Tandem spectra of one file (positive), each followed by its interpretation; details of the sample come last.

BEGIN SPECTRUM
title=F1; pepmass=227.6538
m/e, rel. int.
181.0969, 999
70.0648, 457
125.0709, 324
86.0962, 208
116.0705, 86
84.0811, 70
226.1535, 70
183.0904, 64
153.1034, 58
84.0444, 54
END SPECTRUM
No confident match or formula. Elutes at 1.6 min.

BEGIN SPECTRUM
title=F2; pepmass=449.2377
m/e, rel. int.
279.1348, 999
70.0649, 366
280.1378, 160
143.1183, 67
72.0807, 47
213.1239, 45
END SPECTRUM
Likely formula C22H32N4O6 ([M+H]+, ion C22H33N4O6+). Elutes at 4.0 min.

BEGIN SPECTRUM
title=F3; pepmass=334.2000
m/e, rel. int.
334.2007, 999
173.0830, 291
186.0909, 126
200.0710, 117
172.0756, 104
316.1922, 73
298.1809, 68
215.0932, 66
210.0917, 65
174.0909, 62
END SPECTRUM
Likely formula C19H27NO4 ([M+H]+, ion C19H28NO4+). Elutes at 8.0 min.
Peak formulas, by exact mass: 172.0756 = C11H10NO+ | 173.0830 = C11H11NO+• | 174.0909 = C11H12NO+ | 186.0909 = C12H12NO+ | 215.0932 = C13H13NO2+• | 334.2007 = C19H28NO4+ precursor

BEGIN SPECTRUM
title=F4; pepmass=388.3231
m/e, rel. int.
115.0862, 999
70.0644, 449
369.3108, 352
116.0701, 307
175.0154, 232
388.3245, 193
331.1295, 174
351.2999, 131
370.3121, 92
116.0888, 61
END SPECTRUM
Small ions: 116.0701 C5H10NO2+, 115.0862 C5H11N2O+. Elutes at 10.0 min.

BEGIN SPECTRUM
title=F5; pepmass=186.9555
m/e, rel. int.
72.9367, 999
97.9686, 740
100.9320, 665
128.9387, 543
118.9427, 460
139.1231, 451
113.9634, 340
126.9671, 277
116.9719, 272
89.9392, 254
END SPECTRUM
Likely inorganic or metal-containing ion. Elutes at 23.4 min.

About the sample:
Species: Burkholderia thailandensis
Mass spectrometer: impact II
Material: bacterial culture extract
Extract: ethyl acetate (100%)
